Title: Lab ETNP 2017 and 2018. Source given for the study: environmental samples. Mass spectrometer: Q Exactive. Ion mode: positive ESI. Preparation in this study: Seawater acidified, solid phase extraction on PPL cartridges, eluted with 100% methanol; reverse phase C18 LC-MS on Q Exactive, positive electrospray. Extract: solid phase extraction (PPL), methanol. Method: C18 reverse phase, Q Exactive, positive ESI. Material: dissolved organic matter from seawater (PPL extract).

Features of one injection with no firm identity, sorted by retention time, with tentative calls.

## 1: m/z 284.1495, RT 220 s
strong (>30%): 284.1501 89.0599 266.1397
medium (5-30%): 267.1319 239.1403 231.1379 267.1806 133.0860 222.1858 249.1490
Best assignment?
Ion formula probably C14H22NO5+. (p = 0.84).
Annotated peaks: 284.1501: C14H22NO5+ precursor; 266.1397: C14H20NO4+ (loss of H2O); 133.0860: C6H13O3+; 89.0599: C4H9O2+

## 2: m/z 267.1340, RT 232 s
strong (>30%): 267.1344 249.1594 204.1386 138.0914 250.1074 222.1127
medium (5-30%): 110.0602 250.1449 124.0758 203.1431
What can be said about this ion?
Ion formula probably C13H19N2O4+. (p = 0.65).
Annotated peaks: 267.1344: C13H19N2O4+ precursor; 250.1074: C13H16NO4+ (loss of NH3); 222.1127: C12H16NO3+ (loss of CH3NO); 138.0914: C8H12NO+; 124.0758: C7H10NO+; 110.0602: C6H8NO+

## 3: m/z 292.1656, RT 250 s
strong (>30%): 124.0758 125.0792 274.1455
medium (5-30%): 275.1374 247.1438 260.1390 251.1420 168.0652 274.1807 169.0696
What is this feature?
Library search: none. Formula: undetermined. Precursor loses CH4O to 260.1390, CH3NO to 247.1438. Small ions: 124.0758 C7H10NO+.
